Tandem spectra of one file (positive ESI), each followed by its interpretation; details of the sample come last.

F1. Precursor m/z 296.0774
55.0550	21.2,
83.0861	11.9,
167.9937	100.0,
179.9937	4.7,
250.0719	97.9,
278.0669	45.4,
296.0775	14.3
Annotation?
Precursor loses H2O to 278.0669, CH2O2 to 250.0719. Formula candidates: C13H14NO7+ (80% of fragment height); C14H18NO2S2+ (85% of fragment height). Top candidate: [M+H]+ of C13H13NO7. If C13H14NO7+: peaks explained: 278.0669 C13H12NO6+, 250.0719 C12H12NO5+, 55.0550 C4H7+. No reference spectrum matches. Retention 10.0 min.

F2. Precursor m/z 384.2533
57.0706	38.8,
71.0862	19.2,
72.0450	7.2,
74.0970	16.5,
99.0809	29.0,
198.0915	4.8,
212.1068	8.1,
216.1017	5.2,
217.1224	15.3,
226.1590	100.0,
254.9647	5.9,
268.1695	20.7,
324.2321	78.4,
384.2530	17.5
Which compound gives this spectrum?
Ion C24H34NO3+, likely [M+H]+ of C24H33NO3; structure open. Estimated probability 0.86. Retention 9.9 min.
Fragment ions: 57.0706 = C4H9+; 71.0862 = C5H11+; 72.0450 = C3H6NO+; 74.0970 = C4H12N+; 99.0809 = C6H11O+; 198.0915 = C13H12NO+ (C11H22O2 lost); 212.1068 = C14H14NO+ (C10H20O2 lost); 216.1017 = C13H14NO2+ (C11H20O lost); 217.1224 = C14H17O2+ (C10H17NO lost); 226.1590 = C16H20N+ (C8H14O3 lost); 268.1695 = C18H22NO+ (C6H12O2 lost); 384.2530 = C24H34NO3+ precursor

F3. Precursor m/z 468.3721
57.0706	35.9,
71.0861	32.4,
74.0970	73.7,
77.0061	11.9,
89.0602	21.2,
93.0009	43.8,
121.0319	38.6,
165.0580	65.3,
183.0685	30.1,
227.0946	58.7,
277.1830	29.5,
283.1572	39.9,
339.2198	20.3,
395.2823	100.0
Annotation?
By mass alone: 89.0602 C4H9O2+, 74.0970 C4H12N+, 71.0861 C5H11+, 57.0706 C4H9+. No confident formula. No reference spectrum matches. Retention 10.0 min.

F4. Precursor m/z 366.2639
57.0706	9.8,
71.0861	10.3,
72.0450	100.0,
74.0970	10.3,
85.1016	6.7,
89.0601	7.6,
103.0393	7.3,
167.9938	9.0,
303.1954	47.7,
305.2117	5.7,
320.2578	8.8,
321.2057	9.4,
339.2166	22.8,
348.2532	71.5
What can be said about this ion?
Ion formula C21H36NO4+; adduct and structure open. Retention 10.0 min.

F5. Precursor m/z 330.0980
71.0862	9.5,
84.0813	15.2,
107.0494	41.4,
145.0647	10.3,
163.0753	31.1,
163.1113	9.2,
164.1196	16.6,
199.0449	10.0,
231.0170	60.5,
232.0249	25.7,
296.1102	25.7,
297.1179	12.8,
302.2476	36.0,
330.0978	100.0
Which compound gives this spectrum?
Precursor loses H2S to 296.1102. By mass alone: 107.0494 C7H7O+, 84.0813 C5H10N+, 71.0862 C5H11+. No confident formula. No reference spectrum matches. Retention 9.9 min.

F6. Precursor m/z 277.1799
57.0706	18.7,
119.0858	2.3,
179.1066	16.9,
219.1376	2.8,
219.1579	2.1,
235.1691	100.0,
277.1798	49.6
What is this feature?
Tentatively (2,6-ditert-butyl-4-formylphenyl) acetate, CC(=O)Oc1c(C(C)(C)C)cc(C=O)cc1C(C)(C)C or a related isomer (C17H24O3, [M+H]+). Estimated probability 0.51. Retention 10.0 min.
Fragment ions: 57.0706 = C4H9+; 179.1066 = C11H15O2+ (C6H10O lost); 235.1691 = C15H23O2+ (C2H2O lost); 277.1798 = C17H25O3+ precursor
Possible structures for C17H24O3 [M+H]+ (probability): (2,6-ditert-butyl-4-formylphenyl) acetate, CC(=O)Oc1c(C(C)(C)C)cc(C=O)cc1C(C)(C)C, p=0.11; (2,4-ditert-butyl-6-formylphenyl) acetate, CC(=O)Oc1c(C=O)cc(C(C)(C)C)cc1C(C)(C)C, p=0.05; (3,6-ditert-butyl-2-formylphenyl) acetate, CC(=O)Oc1c(C(C)(C)C)ccc(C(C)(C)C)c1C=O, p=0.03; CC(=O)OC=C1C=C(C(C)(C)C)C(=O)C(C(C)(C)C)=C1, p=0.03; not listed, p=0.78

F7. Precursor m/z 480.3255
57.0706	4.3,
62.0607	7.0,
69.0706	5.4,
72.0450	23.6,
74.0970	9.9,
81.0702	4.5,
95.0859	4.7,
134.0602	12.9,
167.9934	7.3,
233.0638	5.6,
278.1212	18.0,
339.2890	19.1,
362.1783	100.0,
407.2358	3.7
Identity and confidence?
By mass alone: 74.0970 C4H12N+, 72.0450 C3H6NO+, 69.0706 C5H9+, 62.0607 C2H8NO+. No confident formula. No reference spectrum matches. Retention 9.9 min.

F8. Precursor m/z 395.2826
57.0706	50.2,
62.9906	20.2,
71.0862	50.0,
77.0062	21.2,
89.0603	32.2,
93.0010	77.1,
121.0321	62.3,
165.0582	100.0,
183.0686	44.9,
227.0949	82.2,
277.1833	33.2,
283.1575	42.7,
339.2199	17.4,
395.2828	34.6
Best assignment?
Precursor loses C4H8 to 339.2199. By mass alone: 89.0603 C4H9O2+, 71.0862 C5H11+. Formula candidates: C20H43O5S+ (85% of fragment height). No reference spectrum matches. Retention 10.0 min.

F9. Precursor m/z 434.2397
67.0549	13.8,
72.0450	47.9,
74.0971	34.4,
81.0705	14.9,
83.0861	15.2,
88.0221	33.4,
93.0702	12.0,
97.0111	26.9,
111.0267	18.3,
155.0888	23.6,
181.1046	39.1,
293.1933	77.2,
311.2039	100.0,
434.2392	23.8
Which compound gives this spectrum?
Tentative composition C21H40NO4S2+. Estimated probability 0.72. Retention 10.0 min.
Fragment ions: 67.0549 = C5H7+; 72.0450 = C3H6NO+; 74.0971 = C4H12N+; 81.0705 = C6H9+; 83.0861 = C6H11+; 88.0221 = C3H6NS+; 93.0702 = C7H9+; 97.0111 = C5H5S+; 111.0267 = C6H7S+; 155.0888 = C9H15S+; 181.1046 = C11H17S+; 311.2039 = C18H31O2S+ (C3H9NO2S lost); 434.2392 = C21H40NO4S2+ precursor

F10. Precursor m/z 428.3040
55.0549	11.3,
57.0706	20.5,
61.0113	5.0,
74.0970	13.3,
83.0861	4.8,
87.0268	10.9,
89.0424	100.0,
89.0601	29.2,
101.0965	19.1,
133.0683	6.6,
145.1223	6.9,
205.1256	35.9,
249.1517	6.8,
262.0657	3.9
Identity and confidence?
By mass alone: 145.1223 C8H17O2+, 101.0965 C6H13O+, 89.0601 C4H9O2+, 74.0970 C4H12N+. No confident formula. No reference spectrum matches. Retention 9.9 min.

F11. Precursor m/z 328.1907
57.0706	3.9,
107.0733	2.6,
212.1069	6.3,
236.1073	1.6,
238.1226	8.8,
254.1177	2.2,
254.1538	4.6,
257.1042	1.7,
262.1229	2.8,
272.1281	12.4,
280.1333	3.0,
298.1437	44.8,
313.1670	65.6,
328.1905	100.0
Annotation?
Ion formula C20H26NO3+; adduct and structure open. Retention 10.0 min.

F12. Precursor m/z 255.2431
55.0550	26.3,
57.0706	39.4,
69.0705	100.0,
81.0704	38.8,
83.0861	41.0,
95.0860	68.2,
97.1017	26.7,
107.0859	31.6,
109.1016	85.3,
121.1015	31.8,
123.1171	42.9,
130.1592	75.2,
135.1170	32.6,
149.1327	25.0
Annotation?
Ion C15H31N2O+, likely [M+H]+ of C15H30N2O; structure open. Estimated probability 0.76. Retention 10.0 min.
Fragment ions: 55.0550 = C4H7+; 57.0706 = C4H9+ (C11H22N2O lost); 69.0705 = C5H9+ (C10H22N2O lost); 81.0704 = C6H9+ (C9H22N2O lost); 83.0861 = C6H11+ (C9H20N2O lost); 95.0860 = C7H11+ (C8H20N2O lost); 97.1017 = C7H13+ (C8H18N2O lost); 107.0859 = C8H11+ (C7H20N2O lost); 109.1016 = C8H13+ (C7H18N2O lost); 121.1015 = C9H13+ (C6H18N2O lost); 123.1171 = C9H15+ (C6H16N2O lost); 130.1592 = C8H20N+ (C7H11NO lost); 135.1170 = C10H15+ (C5H16N2O lost)

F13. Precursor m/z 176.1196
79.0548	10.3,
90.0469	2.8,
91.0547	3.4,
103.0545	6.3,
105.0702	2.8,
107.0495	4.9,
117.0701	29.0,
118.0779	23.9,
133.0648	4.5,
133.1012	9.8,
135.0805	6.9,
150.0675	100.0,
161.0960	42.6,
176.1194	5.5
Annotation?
By mass alone: 135.0805 C9H11O+, 133.1012 C10H13+, 117.0701 C9H9+, 103.0545 C8H7+, 79.0548 C6H7+. No confident formula. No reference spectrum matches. Retention 9.9 min.

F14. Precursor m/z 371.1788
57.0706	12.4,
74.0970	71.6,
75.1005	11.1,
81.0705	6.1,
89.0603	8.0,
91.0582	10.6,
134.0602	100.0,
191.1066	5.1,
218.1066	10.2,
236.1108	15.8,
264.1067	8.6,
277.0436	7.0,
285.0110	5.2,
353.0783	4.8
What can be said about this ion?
Tentative composition C21H27N2O2S+. Estimated probability 0.53. Retention 10.0 min.
Fragment ions: 57.0706 = C4H9+; 74.0970 = C4H12N+; 81.0705 = C6H9+; 91.0582 = C4H11S+; 134.0602 = C8H8NO+; 191.1066 = C12H15O2+ (C9H12N2S lost); 218.1066 = C12H14N2O2+•; 236.1108 = C13H18NOS+ (C8H9NO lost); 264.1067 = C14H18NO2S+ (C7H9N lost)

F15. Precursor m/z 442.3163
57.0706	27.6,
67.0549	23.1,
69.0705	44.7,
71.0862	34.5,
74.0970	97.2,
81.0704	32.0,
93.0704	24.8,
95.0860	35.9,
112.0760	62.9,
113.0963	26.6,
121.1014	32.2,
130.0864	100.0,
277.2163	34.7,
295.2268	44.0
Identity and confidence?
Tentative composition C24H44NO6+. Estimated probability 0.84. Retention 9.9 min.
Fragment ions: 57.0706 = C4H9+; 67.0549 = C5H7+; 69.0705 = C5H9+; 71.0862 = C5H11+; 74.0970 = C4H12N+; 81.0704 = C6H9+; 93.0704 = C7H9+; 95.0860 = C7H11+; 112.0760 = C6H10NO+; 113.0963 = C7H13O+; 121.1014 = C9H13+; 130.0864 = C6H12NO2+; 277.2163 = C18H29O2+ (C6H15NO4 lost); 295.2268 = C18H31O3+ (C6H13NO3 lost)

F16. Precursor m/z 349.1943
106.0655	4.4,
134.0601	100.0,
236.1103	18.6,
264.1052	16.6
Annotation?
By mass alone: 134.0601 C8H8NO+. Formula candidates: C19H29N2O2S+ (61% of fragment height). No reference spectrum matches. Retention 9.9 min.

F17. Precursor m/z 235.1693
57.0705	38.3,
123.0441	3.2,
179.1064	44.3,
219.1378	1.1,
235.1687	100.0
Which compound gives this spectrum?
[M+H]+ of C15H22O2, probably 3,5-Ditert-butyl-4-hydroxybenzaldehyde, CC(C)(C)c1cc(C=O)cc(C(C)(C)C)c1O. Estimated probability 0.88. Retention 10.0 min.
Fragment ions: 57.0705 = C4H9+ from *C(C)(C)C; 123.0441 = C7H7O2+ (C8H16 lost); 179.1064 = C11H15O2+ from *c1cc(C=O)cc(C(C)(C)C)c1O; 235.1687 = C15H23O2+ precursor
Possible structures for C15H22O2 [M+H]+ (probability): 3,5-Ditert-butyl-4-hydroxybenzaldehyde, CC(C)(C)c1cc(C=O)cc(C(C)(C)C)c1O, p=0.88; 3,5-Di-tert-butylsalicylaldehyde, CC(C)(C)c1cc(C=O)c(O)c(C(C)(C)C)c1, p=0.06; not listed, p=0.06

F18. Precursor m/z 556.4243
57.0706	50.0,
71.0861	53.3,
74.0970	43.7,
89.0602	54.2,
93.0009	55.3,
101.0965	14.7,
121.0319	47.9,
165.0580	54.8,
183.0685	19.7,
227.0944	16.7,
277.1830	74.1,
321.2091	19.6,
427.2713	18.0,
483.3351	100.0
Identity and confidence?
By mass alone: 101.0965 C6H13O+, 89.0602 C4H9O2+, 74.0970 C4H12N+, 71.0861 C5H11+. No confident formula. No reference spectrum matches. Retention 9.9 min.

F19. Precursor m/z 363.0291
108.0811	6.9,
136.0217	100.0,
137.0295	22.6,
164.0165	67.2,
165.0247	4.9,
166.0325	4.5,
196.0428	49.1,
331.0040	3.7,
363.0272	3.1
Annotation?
By mass alone: 108.0811 C7H10N+. Formula candidates: C15H11N2O7S+ (95% of fragment height). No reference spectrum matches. Retention 10.0 min.

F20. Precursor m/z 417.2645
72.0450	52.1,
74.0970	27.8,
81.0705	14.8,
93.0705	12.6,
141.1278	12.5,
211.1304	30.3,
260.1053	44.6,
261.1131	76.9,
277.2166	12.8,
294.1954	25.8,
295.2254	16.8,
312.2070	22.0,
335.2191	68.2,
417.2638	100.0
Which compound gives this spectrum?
By mass alone: 141.1278 C9H17O+, 93.0705 C7H9+, 81.0705 C6H9+, 74.0970 C4H12N+, 72.0450 C3H6NO+. No confident formula. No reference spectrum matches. Retention 10.0 min.

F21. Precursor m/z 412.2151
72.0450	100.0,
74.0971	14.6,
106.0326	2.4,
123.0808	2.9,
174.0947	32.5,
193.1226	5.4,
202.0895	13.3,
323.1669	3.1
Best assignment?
By mass alone: 74.0971 C4H12N+, 72.0450 C3H6NO+. No confident formula. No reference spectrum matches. Retention 9.9 min.

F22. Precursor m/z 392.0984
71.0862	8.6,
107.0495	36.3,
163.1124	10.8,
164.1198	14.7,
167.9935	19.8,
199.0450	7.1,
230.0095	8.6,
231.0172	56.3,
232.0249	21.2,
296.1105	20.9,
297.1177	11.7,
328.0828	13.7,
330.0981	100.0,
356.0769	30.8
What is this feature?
Precursor loses CH2O2 + H2O to 328.0828. By mass alone: 163.1124 C11H15O+, 107.0495 C7H7O+, 71.0862 C5H11+. Formula candidates: C18H18NO9+ (87% of fragment height); C13H23NNaO9S+ (89% of fragment height). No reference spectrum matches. Retention 9.9 min.

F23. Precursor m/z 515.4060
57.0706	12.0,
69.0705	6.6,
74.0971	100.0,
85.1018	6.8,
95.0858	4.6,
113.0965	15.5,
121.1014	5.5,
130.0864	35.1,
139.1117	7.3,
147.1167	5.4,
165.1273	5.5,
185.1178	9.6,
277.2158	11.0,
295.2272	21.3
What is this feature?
By mass alone: 139.1117 C9H15O+, 130.0864 C6H12NO2+, 121.1014 C9H13+, 113.0965 C7H13O+, 85.1018 C6H13+, 74.0971 C4H12N+, 69.0705 C5H9+. Formula candidates: C28H55N2O6+ (76% of fragment height). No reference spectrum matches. Retention 10.0 min.

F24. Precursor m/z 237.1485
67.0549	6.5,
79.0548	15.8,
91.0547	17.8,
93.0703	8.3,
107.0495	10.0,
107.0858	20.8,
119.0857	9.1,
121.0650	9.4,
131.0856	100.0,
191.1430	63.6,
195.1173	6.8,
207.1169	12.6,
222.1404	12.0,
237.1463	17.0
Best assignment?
Ion C14H21O3+, likely [M+H]+ of C14H20O3; structure open. Estimated probability 0.89. Retention 9.9 min.
Fragment ions: 67.0549 = C5H7+ (C9H14O3 lost); 79.0548 = C6H7+ (C8H14O3 lost); 91.0547 = C7H7+ (C7H14O3 lost); 93.0703 = C7H9+ (C7H12O3 lost); 107.0495 = C7H7O+ (C7H14O2 lost); 107.0858 = C8H11+ (C6H10O3 lost); 119.0857 = C9H11+ (C5H10O3 lost); 121.0650 = C8H9O+ (C6H12O2 lost); 131.0856 = C10H11+ (C4H10O3 lost); 191.1430 = C13H19O+ (CH2O2 lost)

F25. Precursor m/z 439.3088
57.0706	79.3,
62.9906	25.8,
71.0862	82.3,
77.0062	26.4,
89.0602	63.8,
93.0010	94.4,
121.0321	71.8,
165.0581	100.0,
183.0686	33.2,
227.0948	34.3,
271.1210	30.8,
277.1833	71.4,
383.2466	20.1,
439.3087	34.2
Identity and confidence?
Precursor loses C4H8 to 383.2466. By mass alone: 89.0602 C4H9O2+, 71.0862 C5H11+. Formula candidates: C22H47O6S+ (82% of fragment height). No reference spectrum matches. Retention 9.9 min.

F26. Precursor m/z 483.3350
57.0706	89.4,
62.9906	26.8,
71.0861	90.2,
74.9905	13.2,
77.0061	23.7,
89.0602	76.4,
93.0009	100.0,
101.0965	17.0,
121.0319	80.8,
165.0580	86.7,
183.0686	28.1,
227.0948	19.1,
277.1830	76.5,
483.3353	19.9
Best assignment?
By mass alone: 101.0965 C6H13O+, 89.0602 C4H9O2+, 71.0861 C5H11+, 57.0706 C4H9+. Formula candidates: C24H51O7S+ (80% of fragment height). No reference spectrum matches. Retention 9.9 min.

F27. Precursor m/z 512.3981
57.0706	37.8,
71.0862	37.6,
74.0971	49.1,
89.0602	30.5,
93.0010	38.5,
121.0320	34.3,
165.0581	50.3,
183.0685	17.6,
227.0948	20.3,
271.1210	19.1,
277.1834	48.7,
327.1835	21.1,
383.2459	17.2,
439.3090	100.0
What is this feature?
By mass alone: 89.0602 C4H9O2+, 74.0971 C4H12N+, 71.0862 C5H11+. No confident formula. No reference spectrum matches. Retention 9.9 min.

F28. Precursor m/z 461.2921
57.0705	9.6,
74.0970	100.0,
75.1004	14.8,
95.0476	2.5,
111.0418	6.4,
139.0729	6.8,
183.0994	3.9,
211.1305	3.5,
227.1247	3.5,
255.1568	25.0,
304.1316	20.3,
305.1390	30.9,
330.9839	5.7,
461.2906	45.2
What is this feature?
By mass alone: 74.0970 C4H12N+, 57.0705 C4H9+. No confident formula. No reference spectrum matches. Retention 9.9 min.

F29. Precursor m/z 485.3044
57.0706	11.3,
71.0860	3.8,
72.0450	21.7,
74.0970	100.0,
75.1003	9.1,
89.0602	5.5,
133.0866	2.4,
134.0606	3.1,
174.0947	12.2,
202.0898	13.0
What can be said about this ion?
Formula candidates: C25H45N2O5S+ (69% of fragment height). If C25H45N2O5S+: assigned ions: 202.0898 C9H16NO2S+, 174.0947 C8H16NOS+, 74.0970 C4H12N+, 72.0450 C3H6NO+, 57.0706 C4H9+. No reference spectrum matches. Retention 9.9 min.

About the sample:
Acquired on: Q Exactive HF
Preparation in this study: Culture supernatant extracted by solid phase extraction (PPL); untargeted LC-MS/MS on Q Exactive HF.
Study design: Exo-metabolomics of culture supernatant from iron oxidizing bacteria, compared with medium blanks. Supernatants were solid phase extracted and analysed by untargeted LC-MS/MS.
Material: culture supernatant
Extract: solid phase extraction (PPL)
Project: Iron Oxidizing Bacteria Exo-Metabolomics
